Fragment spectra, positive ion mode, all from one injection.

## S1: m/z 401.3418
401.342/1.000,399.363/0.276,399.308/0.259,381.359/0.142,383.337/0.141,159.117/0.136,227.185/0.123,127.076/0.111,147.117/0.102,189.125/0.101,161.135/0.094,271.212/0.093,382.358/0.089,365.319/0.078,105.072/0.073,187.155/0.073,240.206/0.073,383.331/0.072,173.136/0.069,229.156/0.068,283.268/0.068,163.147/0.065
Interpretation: Ion formula probably C27H45O2+. This scan alone may not settle the call. tR 495 s.

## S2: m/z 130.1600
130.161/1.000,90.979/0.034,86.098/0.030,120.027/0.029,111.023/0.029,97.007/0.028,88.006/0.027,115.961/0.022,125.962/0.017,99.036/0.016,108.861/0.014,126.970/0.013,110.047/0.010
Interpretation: Ion formula probably C8H20N+. tR 522 s.

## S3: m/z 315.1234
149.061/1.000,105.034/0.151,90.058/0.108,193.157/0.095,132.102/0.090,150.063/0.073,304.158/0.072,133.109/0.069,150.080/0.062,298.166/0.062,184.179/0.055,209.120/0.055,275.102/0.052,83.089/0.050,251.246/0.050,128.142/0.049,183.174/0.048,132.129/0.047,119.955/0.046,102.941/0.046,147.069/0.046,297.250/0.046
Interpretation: Tentatively Diethylene glycol dibenzoate, O=C(OCCOCCOC(=O)c1ccccc1)c1ccccc1 or a related isomer (C18H18O5, [M+H]+). tR 531 s.
Fragment ions: 105.034 C7H5O+; 149.061 C9H9O2+
Structure candidates for C18H18O5 [M+H]+, most likely first: Diethylene glycol dibenzoate, O=C(OCCOCCOC(=O)c1ccccc1)c1ccccc1 0.43; none of these 0.57

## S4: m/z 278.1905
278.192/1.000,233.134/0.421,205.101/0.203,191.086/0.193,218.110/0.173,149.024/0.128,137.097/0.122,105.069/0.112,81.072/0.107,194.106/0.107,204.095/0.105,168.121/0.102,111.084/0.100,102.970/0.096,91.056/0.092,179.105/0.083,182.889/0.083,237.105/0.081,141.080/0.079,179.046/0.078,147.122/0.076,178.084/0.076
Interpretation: Ion formula probably C20H24N+. tR 535 s.

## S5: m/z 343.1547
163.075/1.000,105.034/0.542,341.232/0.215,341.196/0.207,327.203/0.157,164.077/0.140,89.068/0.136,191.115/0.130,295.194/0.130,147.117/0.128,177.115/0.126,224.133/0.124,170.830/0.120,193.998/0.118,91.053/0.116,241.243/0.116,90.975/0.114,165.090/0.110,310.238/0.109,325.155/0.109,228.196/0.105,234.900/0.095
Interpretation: Likely Di(propylene glycol) dibenzoate, CC(COCC(C)OC(=O)c1ccccc1)OC(=O)c1ccccc1 or a close isomer (C20H22O5, [M+H]+). tR 545 s.

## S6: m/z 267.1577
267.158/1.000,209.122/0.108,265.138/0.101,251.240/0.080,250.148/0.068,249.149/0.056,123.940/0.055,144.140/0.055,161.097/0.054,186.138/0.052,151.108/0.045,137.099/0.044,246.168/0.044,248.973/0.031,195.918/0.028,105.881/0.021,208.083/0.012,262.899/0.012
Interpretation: Losses from the precursor: H2O to 249.149, C3H9N to 208.083. No formula scored well. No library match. tR 564 s.

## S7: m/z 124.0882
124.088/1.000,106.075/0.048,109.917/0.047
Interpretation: Ion formula probably C6H10N3+. This scan alone may not settle the call. tR 568 s.

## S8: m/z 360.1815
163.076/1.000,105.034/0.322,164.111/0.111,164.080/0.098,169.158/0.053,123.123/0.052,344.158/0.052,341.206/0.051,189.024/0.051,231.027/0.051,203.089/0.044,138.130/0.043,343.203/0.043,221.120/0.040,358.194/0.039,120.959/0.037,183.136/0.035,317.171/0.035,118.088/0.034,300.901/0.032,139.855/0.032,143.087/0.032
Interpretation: Ion formula probably C20H26NO5+. This scan alone may not settle the call. tR 577 s.
Fragment ions: 105.034 C7H5O+; 138.130 C9H16N+; 163.076 C10H11O2+; 221.120 C13H17O3+

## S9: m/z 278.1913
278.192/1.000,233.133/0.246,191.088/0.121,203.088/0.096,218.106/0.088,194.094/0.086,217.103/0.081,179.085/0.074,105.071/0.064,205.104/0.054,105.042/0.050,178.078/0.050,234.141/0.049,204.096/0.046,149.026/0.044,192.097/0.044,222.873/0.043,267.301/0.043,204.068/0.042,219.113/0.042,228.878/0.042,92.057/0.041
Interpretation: The ion is C20H24N+. tR 577 s.

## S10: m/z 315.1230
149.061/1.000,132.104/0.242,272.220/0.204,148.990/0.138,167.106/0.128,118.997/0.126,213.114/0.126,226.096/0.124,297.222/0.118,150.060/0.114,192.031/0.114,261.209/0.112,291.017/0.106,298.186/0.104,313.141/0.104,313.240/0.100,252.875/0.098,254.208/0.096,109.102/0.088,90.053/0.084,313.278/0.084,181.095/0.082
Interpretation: Ion formula probably C18H19O5+. This scan alone may not settle the call. tR 579 s.

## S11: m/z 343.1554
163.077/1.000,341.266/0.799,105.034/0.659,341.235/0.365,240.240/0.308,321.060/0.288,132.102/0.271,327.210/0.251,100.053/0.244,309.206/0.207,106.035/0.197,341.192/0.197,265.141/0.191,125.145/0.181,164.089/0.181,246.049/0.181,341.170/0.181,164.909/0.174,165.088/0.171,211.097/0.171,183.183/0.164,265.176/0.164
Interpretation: Ion formula probably C20H23O5+. Much of the strong signal is not assigned to this ion. tR 588 s.

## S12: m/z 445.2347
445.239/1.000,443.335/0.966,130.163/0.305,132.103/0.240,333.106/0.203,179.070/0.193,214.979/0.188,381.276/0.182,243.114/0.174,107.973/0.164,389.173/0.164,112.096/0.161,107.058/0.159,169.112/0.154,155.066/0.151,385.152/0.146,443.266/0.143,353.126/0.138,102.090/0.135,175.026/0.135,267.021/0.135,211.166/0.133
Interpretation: Ion formula probably C20H39NaO7P+. This spectrum alone may not be enough to confirm it. tR 590 s.

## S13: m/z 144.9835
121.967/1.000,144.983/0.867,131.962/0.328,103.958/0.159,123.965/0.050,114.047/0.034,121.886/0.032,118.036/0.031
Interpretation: Reads as iron adduct ion (FeC3H7NO2+). This scan alone may not settle the call. tR 597 s.

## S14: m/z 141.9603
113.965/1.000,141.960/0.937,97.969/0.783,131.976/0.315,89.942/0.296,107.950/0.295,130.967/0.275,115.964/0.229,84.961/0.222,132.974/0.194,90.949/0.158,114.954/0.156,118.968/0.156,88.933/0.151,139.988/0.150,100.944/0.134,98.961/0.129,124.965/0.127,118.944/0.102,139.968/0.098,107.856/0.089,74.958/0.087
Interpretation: Reads as inorganic or metal-containing ion. tR 599 s.

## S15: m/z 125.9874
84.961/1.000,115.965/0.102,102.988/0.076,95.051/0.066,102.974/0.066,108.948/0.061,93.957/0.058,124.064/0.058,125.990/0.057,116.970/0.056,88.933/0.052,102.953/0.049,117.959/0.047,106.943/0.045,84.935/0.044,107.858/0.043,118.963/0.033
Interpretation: Reads as calcium adduct ion (CaC3H4NO2+). tR 599 s.

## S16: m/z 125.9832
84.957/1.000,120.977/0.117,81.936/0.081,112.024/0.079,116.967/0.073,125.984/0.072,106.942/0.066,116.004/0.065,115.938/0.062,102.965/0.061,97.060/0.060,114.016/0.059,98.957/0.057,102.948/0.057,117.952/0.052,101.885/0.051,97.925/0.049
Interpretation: Reads as inorganic or metal-containing ion. This scan alone may not settle the call. tR 601 s.

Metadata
Sample origin: Homo sapiens
Acquired on: maXis
Preparation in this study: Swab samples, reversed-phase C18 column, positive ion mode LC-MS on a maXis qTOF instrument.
Material: skin swab, navel
Method: C18 column, positive mode, maXis
Data set: Surferbiome Morocco
Accession: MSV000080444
